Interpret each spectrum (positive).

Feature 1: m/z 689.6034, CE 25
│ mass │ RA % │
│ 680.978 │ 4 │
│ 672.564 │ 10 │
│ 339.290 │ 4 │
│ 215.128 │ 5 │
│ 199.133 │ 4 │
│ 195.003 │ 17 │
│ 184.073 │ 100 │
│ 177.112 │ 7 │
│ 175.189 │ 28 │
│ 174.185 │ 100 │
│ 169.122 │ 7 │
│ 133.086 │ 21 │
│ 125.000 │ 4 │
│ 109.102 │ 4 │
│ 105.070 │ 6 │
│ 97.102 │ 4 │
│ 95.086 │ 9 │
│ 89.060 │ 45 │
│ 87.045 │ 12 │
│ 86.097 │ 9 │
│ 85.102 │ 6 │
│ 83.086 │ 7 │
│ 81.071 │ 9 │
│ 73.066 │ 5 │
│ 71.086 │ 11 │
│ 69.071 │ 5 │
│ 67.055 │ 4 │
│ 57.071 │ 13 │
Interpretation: By mass alone: 105.070 C8H9+, 95.086 C7H11+, 89.060 C4H9O2+, 87.045 C4H7O2+, 86.097 C5H12N+, 85.102 C6H13+, 83.086 C6H11+, 81.071 C6H9+, 71.086 C5H11+, 69.071 C5H9+.

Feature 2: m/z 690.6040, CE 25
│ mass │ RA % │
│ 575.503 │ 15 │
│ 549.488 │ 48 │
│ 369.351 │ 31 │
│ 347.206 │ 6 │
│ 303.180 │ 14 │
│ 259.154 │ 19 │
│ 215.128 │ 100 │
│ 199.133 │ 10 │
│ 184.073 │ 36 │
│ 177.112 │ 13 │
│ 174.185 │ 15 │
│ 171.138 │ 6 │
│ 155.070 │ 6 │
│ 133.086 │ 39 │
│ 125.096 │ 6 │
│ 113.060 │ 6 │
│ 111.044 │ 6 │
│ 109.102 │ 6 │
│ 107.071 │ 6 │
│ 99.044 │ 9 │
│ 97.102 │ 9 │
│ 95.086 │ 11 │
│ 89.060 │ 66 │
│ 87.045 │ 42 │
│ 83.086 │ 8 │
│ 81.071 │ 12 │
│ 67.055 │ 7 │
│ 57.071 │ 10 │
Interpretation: By mass alone: 113.060 C6H9O2+, 111.044 C6H7O2+, 109.102 C8H13+, 107.071 C4H11O3+, 99.044 C5H7O2+, 97.102 C7H13+, 95.086 C7H11+, 89.060 C4H9O2+, 87.045 C4H7O2+, 83.086 C6H11+, 81.071 C6H9+, 67.055 C5H7+.

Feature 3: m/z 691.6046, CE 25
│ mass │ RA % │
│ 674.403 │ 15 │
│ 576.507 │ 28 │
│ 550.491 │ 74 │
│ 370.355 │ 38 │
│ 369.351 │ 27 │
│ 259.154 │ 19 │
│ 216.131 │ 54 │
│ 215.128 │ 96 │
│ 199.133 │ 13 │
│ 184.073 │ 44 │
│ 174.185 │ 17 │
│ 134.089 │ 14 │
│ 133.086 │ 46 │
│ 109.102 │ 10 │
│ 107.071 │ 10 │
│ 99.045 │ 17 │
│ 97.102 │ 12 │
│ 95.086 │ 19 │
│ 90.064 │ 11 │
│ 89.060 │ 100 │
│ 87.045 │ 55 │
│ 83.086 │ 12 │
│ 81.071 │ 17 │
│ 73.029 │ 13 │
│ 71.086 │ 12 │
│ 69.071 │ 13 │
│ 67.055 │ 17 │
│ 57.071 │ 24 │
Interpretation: By mass alone: 109.102 C8H13+, 107.071 C4H11O3+, 99.045 C5H7O2+, 97.102 C7H13+, 95.086 C7H11+, 89.060 C4H9O2+, 87.045 C4H7O2+, 83.086 C6H11+, 81.071 C6H9+, 73.029 C3H5O2+, 71.086 C5H11+, 69.071 C5H9+, 67.055 C5H7+.

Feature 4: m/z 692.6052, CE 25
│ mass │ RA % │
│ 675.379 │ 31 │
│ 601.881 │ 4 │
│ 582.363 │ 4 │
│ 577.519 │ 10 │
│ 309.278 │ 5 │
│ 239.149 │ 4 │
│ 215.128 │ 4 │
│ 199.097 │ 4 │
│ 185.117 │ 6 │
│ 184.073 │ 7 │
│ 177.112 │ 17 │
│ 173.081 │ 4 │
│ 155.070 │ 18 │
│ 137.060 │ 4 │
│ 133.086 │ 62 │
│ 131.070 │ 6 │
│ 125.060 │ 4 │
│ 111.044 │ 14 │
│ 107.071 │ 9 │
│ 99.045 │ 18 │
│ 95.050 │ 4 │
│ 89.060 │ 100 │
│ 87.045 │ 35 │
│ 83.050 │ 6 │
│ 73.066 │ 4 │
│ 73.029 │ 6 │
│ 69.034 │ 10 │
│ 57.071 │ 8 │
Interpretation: By mass alone: 111.044 C6H7O2+, 107.071 C4H11O3+, 99.045 C5H7O2+, 89.060 C4H9O2+, 87.045 C4H7O2+, 83.050 C5H7O+, 73.029 C3H5O2+, 69.034 C4H5O+.

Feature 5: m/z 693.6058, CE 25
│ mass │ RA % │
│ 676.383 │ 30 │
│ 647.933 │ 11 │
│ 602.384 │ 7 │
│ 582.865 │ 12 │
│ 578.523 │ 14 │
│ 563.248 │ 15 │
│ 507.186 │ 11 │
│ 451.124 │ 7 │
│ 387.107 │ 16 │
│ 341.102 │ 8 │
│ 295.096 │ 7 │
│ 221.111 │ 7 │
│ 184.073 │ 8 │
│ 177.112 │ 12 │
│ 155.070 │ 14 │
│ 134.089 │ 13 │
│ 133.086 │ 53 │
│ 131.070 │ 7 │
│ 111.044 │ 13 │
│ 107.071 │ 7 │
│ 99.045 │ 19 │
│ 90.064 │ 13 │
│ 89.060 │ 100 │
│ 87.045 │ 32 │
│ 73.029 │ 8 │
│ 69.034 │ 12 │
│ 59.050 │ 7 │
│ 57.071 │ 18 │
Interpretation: By mass alone: 111.044 C6H7O2+, 107.071 C4H11O3+, 99.045 C5H7O2+, 89.060 C4H9O2+, 87.045 C4H7O2+, 73.029 C3H5O2+, 69.034 C4H5O+, 59.050 C3H7O+.

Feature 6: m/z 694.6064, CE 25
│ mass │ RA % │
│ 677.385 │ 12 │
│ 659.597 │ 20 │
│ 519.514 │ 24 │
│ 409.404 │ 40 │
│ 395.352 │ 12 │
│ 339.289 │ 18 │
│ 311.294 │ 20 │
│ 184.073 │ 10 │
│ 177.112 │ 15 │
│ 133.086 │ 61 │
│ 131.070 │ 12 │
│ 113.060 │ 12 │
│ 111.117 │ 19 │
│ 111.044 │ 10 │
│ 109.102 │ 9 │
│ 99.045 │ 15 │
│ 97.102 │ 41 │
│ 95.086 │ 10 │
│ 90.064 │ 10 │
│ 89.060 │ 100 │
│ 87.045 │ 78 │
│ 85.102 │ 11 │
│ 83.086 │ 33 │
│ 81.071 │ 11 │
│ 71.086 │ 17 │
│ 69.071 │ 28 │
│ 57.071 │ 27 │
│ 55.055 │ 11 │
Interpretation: By mass alone: 113.060 C6H9O2+, 111.117 C8H15+, 111.044 C6H7O2+, 109.102 C8H13+, 99.045 C5H7O2+, 97.102 C7H13+, 95.086 C7H11+, 89.060 C4H9O2+, 87.045 C4H7O2+, 85.102 C6H13+, 83.086 C6H11+, 81.071 C6H9+, 71.086 C5H11+, 69.071 C5H9+.

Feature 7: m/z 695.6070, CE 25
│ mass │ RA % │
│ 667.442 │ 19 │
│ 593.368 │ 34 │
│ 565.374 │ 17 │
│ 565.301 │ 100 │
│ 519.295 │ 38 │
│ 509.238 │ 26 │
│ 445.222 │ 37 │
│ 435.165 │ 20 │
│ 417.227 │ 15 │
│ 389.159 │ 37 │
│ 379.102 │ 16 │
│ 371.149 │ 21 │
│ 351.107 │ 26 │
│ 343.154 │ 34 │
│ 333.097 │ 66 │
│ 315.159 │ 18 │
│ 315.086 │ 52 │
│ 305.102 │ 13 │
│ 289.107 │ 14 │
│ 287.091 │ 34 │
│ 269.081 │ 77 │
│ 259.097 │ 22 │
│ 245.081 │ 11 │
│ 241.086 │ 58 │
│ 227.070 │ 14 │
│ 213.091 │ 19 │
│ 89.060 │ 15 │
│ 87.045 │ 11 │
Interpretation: By mass alone: 89.060 C4H9O2+, 87.045 C4H7O2+.

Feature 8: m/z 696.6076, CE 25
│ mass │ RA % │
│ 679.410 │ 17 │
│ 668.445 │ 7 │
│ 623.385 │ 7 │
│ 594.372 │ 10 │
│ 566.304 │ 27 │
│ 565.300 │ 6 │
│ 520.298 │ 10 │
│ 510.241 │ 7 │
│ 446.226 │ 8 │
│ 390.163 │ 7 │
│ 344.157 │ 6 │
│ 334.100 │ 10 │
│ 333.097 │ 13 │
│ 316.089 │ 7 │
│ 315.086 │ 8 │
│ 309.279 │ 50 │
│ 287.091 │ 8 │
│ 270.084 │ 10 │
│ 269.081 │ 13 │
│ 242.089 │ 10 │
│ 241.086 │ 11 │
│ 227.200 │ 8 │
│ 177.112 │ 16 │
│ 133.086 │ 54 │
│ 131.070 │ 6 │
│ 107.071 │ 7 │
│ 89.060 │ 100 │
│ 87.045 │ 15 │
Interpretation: By mass alone: 107.071 C4H11O3+, 89.060 C4H9O2+, 87.045 C4H7O2+.

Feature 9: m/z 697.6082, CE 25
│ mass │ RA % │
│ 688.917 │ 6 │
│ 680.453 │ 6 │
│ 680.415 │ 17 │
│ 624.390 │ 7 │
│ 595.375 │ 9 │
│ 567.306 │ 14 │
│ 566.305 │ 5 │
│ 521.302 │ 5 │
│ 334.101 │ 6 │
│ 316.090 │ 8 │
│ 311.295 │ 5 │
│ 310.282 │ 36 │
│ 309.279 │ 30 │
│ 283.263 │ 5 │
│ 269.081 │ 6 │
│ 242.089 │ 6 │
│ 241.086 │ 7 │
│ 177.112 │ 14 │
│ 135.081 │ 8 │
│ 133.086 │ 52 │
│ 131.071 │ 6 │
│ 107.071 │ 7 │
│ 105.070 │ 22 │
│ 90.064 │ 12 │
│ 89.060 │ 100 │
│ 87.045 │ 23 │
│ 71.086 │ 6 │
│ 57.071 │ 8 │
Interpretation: By mass alone: 107.071 C4H11O3+, 105.070 C8H9+, 89.060 C4H9O2+, 87.045 C4H7O2+, 71.086 C5H11+.

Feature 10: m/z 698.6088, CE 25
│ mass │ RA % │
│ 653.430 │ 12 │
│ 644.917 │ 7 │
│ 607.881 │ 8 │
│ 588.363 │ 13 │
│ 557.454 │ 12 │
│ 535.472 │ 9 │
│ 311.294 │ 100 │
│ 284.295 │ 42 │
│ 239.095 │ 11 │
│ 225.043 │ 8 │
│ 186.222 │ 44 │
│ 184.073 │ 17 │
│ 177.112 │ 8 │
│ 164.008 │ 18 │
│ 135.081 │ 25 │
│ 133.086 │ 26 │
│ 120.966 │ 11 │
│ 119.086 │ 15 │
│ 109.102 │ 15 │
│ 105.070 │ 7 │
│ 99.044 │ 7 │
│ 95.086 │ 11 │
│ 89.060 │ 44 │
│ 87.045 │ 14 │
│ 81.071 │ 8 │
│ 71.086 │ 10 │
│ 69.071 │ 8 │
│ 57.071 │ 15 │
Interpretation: Ion formula probably C45H80NO4+. The call may need more than this one scan.

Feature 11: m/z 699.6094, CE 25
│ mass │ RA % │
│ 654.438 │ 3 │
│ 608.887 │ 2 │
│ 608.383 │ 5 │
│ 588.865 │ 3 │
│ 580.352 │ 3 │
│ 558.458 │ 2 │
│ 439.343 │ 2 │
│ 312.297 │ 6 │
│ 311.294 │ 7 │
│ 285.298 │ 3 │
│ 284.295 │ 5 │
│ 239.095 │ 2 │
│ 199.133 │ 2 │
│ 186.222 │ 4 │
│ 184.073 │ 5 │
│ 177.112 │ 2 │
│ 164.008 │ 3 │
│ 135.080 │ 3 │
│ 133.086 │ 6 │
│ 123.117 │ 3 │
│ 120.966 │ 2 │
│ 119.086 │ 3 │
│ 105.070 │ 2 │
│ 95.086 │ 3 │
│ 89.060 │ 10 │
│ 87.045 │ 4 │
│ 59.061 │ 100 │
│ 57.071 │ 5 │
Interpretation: By mass alone: 89.060 C4H9O2+, 59.061 C2H7N2+.

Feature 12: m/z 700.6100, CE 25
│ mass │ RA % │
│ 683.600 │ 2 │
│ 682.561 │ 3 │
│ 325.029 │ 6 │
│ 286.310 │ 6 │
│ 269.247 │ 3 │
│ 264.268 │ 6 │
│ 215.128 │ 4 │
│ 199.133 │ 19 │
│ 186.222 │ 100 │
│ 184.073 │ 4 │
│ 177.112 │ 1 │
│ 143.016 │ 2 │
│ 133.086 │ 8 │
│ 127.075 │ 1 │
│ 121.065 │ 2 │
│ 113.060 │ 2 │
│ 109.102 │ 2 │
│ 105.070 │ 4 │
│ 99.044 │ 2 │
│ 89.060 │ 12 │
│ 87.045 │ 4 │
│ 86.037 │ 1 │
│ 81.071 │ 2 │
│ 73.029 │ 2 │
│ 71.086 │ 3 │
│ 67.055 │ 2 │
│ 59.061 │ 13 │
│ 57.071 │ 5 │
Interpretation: By mass alone: 89.060 C4H9O2+, 59.061 C2H7N2+.

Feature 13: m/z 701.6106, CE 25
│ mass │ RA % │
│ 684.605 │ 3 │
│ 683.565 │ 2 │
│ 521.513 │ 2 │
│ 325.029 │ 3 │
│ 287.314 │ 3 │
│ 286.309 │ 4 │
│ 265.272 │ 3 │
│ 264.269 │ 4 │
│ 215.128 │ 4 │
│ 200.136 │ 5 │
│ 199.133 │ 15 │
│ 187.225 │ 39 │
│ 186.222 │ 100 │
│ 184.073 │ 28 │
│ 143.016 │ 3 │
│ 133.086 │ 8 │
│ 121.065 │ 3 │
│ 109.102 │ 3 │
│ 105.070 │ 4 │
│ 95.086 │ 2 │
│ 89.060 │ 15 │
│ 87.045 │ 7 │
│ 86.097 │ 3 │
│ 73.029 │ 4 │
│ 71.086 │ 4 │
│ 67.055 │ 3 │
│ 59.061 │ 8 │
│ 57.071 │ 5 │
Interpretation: By mass alone: 89.060 C4H9O2+, 87.045 C4H7O2+.

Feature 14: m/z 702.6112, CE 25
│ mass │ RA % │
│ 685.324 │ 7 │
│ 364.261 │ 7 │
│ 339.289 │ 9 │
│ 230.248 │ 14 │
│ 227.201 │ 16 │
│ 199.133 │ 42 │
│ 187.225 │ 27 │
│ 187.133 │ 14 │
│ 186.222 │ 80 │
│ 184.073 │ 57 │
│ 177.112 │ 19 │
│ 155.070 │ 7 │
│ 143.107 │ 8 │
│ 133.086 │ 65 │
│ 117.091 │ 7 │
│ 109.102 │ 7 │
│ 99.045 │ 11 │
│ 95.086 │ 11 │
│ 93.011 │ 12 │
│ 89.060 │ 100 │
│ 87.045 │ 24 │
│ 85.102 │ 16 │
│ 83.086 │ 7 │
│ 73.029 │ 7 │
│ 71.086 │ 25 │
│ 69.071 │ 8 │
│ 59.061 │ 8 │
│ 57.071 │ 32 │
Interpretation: By mass alone: 109.102 C8H13+, 99.045 C5H7O2+, 95.086 C7H11+, 89.060 C4H9O2+, 87.045 C4H7O2+, 85.102 C6H13+, 83.086 C6H11+, 73.029 C3H5O2+, 71.086 C5H11+, 69.071 C5H9+, 59.061 C2H7N2+.

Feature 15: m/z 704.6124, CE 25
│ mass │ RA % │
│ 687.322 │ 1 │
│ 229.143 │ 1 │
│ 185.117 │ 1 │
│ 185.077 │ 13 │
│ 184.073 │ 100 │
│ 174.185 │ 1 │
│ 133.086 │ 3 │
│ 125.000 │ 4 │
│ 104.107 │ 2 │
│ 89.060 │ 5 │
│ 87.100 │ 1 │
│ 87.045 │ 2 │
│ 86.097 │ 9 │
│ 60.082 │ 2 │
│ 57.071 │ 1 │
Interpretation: By mass alone: 89.060 C4H9O2+, 86.097 C5H12N+.

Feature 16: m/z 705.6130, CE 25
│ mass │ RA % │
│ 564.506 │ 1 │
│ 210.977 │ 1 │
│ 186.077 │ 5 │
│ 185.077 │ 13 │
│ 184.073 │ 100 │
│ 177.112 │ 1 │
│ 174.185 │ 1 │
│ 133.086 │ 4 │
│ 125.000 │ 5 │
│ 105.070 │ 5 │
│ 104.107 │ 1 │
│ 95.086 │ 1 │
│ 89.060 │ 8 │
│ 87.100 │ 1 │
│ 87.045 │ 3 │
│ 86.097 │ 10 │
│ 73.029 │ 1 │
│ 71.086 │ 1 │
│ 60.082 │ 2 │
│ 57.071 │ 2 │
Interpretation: By mass alone: 105.070 C8H9+, 89.060 C4H9O2+, 86.097 C5H12N+.

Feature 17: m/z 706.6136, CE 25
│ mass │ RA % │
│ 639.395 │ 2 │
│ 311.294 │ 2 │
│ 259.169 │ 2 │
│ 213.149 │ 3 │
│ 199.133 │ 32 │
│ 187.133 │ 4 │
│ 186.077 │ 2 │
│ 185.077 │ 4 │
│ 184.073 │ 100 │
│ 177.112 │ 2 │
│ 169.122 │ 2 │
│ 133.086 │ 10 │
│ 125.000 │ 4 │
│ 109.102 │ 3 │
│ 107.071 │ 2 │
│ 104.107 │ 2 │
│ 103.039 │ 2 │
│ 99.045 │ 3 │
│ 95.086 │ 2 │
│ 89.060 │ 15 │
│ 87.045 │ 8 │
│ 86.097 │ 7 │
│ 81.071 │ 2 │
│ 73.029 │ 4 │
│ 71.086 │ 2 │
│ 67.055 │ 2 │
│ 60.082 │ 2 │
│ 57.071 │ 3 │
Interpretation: By mass alone: 89.060 C4H9O2+, 87.045 C4H7O2+, 86.097 C5H12N+.

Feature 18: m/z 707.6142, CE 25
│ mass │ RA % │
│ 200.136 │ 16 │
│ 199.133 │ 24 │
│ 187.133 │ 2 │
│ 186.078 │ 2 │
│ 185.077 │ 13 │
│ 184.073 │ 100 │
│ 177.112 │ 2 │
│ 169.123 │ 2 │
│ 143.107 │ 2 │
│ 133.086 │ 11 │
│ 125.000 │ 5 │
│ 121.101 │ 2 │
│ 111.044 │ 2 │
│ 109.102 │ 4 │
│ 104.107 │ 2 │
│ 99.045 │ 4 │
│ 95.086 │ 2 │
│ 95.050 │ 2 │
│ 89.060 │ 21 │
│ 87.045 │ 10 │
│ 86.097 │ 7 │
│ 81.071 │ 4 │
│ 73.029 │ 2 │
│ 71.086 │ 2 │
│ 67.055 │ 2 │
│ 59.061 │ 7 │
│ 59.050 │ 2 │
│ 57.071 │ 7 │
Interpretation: By mass alone: 89.060 C4H9O2+, 87.045 C4H7O2+, 86.097 C5H12N+.

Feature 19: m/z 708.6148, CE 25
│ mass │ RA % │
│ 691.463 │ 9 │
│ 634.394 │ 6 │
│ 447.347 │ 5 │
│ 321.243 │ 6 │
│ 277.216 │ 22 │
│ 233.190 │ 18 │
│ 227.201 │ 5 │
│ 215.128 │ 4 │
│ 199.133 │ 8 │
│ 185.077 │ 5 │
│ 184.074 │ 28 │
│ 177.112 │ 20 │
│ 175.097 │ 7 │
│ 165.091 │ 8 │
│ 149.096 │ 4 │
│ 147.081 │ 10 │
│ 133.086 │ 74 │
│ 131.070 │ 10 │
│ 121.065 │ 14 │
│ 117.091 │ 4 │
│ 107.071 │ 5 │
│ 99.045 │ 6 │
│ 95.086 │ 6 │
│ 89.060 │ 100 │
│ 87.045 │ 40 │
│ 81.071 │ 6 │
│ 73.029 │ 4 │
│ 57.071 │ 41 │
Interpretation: By mass alone: 99.045 C5H7O2+, 95.086 C7H11+, 89.060 C4H9O2+, 87.045 C4H7O2+, 81.071 C6H9+.

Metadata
Source: Mus musculus
Instrument: Thermo Q Exactive Plus Orbitrap
Run details: dose: 100 mg/kg body weight weekly; material: liver; time: 12 weeks; treatment: 500 nm polystyrene microplastic; sample source: Liver; condition: 500 nm
Title: Investigation of Hepatic Lipid Alterations Following and Nanoplastic-Ingestion
